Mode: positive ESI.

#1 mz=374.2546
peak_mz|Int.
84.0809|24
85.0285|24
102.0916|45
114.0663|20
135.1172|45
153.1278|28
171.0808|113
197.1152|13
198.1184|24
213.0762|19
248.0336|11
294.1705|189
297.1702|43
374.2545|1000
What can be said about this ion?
A weak lead: CAR 12:1;O2, C19H35NO6, [M+H]+. A better scan would help confirm this. Energy setting: 20.
Peak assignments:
  374.2545 C19H36NO6+ precursor
  297.1702 C16H25O5+
  294.1705 C16H24NO4+
  171.0808 C12H11O+
  153.1278 C10H17O+
  135.1172 C10H15+
  102.0916 C5H12NO+
  85.0285 C4H5O2+
  84.0809 C5H10N+

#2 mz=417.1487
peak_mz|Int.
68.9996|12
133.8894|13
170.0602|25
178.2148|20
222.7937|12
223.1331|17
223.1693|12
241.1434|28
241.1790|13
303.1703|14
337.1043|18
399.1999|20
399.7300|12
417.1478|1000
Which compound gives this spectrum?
Ion formula C21H25N2O5S+; adduct and structure open. A better scan would help confirm this. Energy setting: 10.

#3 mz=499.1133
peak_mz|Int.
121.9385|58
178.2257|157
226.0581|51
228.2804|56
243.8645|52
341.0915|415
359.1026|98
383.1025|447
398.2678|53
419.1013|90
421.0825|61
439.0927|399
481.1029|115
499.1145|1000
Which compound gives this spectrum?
Precursor loses H2O to 481.1029, C2H4O2 to 439.0927. Energy setting: 10.

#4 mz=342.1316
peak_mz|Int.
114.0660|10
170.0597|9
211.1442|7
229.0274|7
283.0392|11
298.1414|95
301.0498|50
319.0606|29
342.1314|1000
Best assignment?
Ion formula C17H21NNaO5+; adduct and structure open. Energy setting: 20.

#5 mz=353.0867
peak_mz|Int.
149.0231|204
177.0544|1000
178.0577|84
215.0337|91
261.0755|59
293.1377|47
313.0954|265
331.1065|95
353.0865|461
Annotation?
Best ion formula, uncertain: C16H17O9+. Energy setting: 10.
Peak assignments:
  353.0865 C16H17O9+ precursor
  261.0755 C14H13O5+
  215.0337 C12H7O4+
  177.0544 C10H9O3+
  149.0231 C8H5O3+

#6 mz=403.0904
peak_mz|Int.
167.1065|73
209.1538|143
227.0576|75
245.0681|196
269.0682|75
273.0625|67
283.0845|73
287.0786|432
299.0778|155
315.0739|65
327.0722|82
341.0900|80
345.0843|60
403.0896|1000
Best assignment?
Precursor loses C6H8O6 to 227.0576. Tentative formulas, best first: C16H20ClN2O8+ (78% of fragment height); C17H20KN2O7+ (82% of fragment height); C20H16N2NaO6+ (78% of fragment height). Energy setting: 20.

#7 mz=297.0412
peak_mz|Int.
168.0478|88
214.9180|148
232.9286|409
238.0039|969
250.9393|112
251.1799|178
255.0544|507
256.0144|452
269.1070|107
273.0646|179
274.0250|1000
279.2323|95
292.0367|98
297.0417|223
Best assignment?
No annotation. Energy setting: 20.

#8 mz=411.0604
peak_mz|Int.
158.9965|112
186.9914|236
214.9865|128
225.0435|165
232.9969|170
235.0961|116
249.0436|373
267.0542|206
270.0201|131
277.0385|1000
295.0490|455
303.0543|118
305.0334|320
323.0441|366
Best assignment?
Likely metal adduct ion. Energy setting: 25.

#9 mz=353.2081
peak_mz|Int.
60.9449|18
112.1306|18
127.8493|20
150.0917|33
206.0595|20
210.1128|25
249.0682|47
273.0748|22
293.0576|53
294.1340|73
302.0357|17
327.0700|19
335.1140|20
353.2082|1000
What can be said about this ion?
Best ion formula, uncertain: C18H29N2O5+. A better scan would help confirm this. Energy setting: 15.

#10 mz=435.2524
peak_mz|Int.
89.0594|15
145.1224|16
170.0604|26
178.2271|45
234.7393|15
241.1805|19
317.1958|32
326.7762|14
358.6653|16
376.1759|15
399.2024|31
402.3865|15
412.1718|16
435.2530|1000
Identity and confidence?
Fragments with one fitting formula: 145.1224 C8H17O2+, 89.0594 C4H9O2+. Often a marker: 89.0594 (polyethylene glycol unit); isomers are possible. Energy setting: 10.

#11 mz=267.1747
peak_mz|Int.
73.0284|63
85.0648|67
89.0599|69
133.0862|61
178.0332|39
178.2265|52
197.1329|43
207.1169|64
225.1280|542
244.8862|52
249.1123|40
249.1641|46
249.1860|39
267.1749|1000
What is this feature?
Best ion formula, uncertain: C19H23O+. Energy setting: 20.
Peak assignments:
  267.1749 C19H23O+ precursor
  249.1641 C19H21+
  225.1280 C16H17O+
  207.1169 C16H15+
  197.1329 C15H17+
  85.0648 C5H9O+

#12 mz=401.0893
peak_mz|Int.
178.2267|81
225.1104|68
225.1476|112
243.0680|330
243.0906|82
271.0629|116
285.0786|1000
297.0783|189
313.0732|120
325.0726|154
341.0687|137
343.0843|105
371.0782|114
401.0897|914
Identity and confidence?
Precursor loses CH2O to 371.0782, C2H4O2 to 341.0687. Tentative formulas, best first: C11H22N4O8PS+ (85% of fragment height). Energy setting: 20.

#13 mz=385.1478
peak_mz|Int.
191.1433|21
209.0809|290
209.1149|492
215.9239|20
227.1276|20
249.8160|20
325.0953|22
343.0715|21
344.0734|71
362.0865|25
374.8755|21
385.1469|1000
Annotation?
Best ion formula, uncertain: C16H26NaO9+. Energy setting: 10.
Peak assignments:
  385.1469 C16H26NaO9+ precursor
  227.1276 C12H19O4+
  209.1149 C10H18NaO3+
  209.0809 C11H13O4+
  191.1433 C13H19O+

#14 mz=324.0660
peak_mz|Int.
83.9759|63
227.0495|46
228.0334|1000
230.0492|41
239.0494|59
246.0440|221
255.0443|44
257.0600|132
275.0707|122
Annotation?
Likely metal adduct ion. Energy setting: 40.

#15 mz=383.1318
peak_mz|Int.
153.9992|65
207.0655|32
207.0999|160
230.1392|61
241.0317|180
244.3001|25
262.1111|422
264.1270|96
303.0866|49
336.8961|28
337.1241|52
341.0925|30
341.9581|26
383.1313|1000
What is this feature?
Ion formula C16H24NaO9+; adduct and structure open. A better scan would help confirm this. Energy setting: 15.

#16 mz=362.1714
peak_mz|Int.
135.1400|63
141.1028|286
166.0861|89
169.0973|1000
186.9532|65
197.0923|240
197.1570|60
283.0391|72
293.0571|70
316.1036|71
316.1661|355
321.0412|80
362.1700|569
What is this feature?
C18H24N3O5+; most likely C18H23N3O5 as [M+H]+. No structure assigned. Energy setting: 15.
Structure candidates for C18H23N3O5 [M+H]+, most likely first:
  CC(C)C1N=C(O)C(CC(=O)NC(Cc2ccccc2)C(=O)O)N=C1O (in silico) (14%)
  none of these (86%)
Peak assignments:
  362.1700 C18H24N3O5+ precursor
  316.1661 C17H22N3O3+
  197.0923 C9H13N2O3+
  169.0973 C8H13N2O2+
  166.0861 C9H12NO2+
  141.1028 C7H13N2O+

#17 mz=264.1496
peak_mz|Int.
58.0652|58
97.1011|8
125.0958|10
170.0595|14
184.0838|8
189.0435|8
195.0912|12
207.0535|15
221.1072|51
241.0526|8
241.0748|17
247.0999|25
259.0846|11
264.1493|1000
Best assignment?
Fragments with one fitting formula: 97.1011 C7H13+, 58.0652 C3H8N+. Energy setting: 15.

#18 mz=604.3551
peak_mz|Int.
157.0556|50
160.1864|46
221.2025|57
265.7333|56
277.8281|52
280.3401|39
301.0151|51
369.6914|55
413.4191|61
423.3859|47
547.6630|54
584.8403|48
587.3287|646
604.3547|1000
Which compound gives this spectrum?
C26H54NO14+; most likely C26H50O14 as [M+NH4]+. No structure assigned. A better scan would help confirm this. Energy setting: 10.
Structure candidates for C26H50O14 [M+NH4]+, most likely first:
  OCCOCCOCCOCCOCCOC1COC2C(OCCOCCOCCOCCOCCO)COC12 (in silico) (10%)
  OCCOCCOCCOCCOCCOCCOC1COC2C(OCCOCCOCCOCCO)COC12 (in silico) (4%)
  none of these (86%)
Peak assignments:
  604.3547 C26H54NO14+ precursor
  587.3287 C26H51O14+

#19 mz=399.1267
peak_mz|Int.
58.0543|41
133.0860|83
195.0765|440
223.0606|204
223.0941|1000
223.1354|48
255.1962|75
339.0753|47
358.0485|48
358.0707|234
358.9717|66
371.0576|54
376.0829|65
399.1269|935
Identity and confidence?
Precursor loses C6H8O6 to 223.0941. Fragments with one fitting formula: 133.0860 C6H13O3+. Energy setting: 10.

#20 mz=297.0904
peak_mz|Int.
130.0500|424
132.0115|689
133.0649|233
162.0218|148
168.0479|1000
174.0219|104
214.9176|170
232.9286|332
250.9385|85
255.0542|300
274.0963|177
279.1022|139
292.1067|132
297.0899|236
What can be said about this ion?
Best ion formula, uncertain: C13H17N2O4S+. Energy setting: 15.
Peak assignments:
  297.0899 C13H17N2O4S+ precursor
  174.0219 C6H8NO3S+
  168.0479 C8H10NOS+
  162.0218 C5H8NO3S+
  133.0649 C9H9O+
  132.0115 C4H6NO2S+
  130.0500 C5H8NO3+

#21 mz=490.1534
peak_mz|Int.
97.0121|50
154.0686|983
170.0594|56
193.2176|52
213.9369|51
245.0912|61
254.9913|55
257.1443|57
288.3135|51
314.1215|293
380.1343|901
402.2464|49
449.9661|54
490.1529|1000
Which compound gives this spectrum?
C24H28NO8S+; most likely C24H27NO8S as [M+H]+. No structure assigned. Energy setting: 10.
Structure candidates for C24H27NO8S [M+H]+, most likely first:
  4-Hydroxy duloxetine glucuronide, CNCCC(Oc1ccc(OC2OC(C(=O)O)C(O)C(O)C2O)c2ccccc12)c1cccs1 (26%)
  CNCCC(Oc1cccc2c(OC3OC(C(=O)O)C(O)C(O)C3O)cccc12)c1cccs1 (19%)
  CNCCC(Oc1cccc2cc(OC3OC(C(=O)O)C(O)C(O)C3O)ccc12)c1cccs1 (11%)
  none of these (44%)
Peak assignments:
  490.1529 C24H28NO8S+ precursor
  380.1343 C18H22NO8+
  314.1215 C18H20NO2S+
  170.0594 C11H8NO+
  154.0686 C8H12NS+

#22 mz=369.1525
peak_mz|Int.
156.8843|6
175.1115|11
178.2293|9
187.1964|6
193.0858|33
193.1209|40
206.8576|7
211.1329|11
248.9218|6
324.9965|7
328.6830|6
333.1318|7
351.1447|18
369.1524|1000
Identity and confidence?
Best ion formula, uncertain: C16H26NaO8+. Energy setting: 10.
Peak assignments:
  369.1524 C16H26NaO8+ precursor
  211.1329 C12H19O3+
  193.1209 C10H18NaO2+
  193.0858 C11H13O3+
  175.1115 C12H15O+

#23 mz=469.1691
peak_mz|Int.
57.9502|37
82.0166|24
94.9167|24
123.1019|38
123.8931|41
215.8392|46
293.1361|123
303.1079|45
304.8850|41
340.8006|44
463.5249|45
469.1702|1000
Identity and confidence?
Best ion formula, uncertain: C20H30NaO11+. A better scan would help confirm this. Energy setting: 10.

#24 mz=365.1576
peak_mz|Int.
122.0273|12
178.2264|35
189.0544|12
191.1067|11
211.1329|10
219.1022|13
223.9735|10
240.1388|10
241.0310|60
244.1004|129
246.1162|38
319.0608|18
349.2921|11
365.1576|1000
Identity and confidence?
Best ion formula, uncertain: C14H30KO8+. Another ion of the same compound would help confirm this. Energy setting: 20.

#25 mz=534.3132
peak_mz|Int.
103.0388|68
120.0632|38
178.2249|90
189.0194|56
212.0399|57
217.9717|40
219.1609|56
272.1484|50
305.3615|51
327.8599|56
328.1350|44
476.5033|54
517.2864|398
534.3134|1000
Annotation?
Precursor loses NH3 to 517.2864. Fragments with one fitting formula: 103.0388 C4H7O3+. Energy setting: 10.

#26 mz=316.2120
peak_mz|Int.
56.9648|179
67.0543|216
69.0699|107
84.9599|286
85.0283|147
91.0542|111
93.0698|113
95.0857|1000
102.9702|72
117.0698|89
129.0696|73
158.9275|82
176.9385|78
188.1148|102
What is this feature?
Best ion formula, uncertain: C16H30NO5+. Energy setting: 60.
Peak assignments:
  129.0696 C10H9+
  117.0698 C9H9+
  95.0857 C7H11+
  93.0698 C7H9+
  91.0542 C7H7+
  85.0283 C4H5O2+
  69.0699 C5H9+
  67.0543 C5H7+

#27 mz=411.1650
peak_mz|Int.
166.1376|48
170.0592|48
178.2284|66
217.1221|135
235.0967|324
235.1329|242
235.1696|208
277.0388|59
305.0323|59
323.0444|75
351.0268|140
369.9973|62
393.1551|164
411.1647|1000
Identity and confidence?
Precursor loses H2O to 393.1551, C6H8O6 to 235.1329. Tentative formulas, best first: C20H27O9+ (40% of fragment height). Top candidate: [M+H]+ of C20H26O9. Assuming C20H27O9+: main product ions: 393.1551 C20H25O8+, 235.1696 C15H23O2+, 235.1329 C14H19O3+, 235.0967 C13H15O4+, 217.1221 C14H17O2+. Energy setting: 15.

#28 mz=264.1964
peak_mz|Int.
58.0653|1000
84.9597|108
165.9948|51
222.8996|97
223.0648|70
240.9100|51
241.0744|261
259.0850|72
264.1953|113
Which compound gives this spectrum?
Tentatively Tramadol, COc1cccc(C2(O)CCCCC2CN(C)C)c1 or a related isomer (C16H25NO2, [M+H]+). Energy setting: 20.
Structure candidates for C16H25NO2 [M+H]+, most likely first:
  Tramadol, COc1cccc(C2(O)CCCCC2CN(C)C)c1 (45%)
  Desvenlafaxine, CN(C)CC(c1ccc(O)cc1)C1(O)CCCCC1 (15%)
  CC1CCCC(CN(C)C)C1(O)c1cccc(O)c1 (5%)
  CC1CCC(CN(C)C)C(O)(c2cccc(O)c2)C1 (3%)
  none of these (32%)
Peak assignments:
  264.1953 C16H26NO2+ precursor
  58.0653 C3H8N+

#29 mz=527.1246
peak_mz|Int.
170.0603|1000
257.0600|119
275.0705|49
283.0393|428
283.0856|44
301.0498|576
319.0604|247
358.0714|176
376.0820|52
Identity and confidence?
Tentative formulas, best first: C32H19N2O6+ (95% of fragment height). Energy setting: 30.

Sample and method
Source given for the study: Homo sapiens
Study: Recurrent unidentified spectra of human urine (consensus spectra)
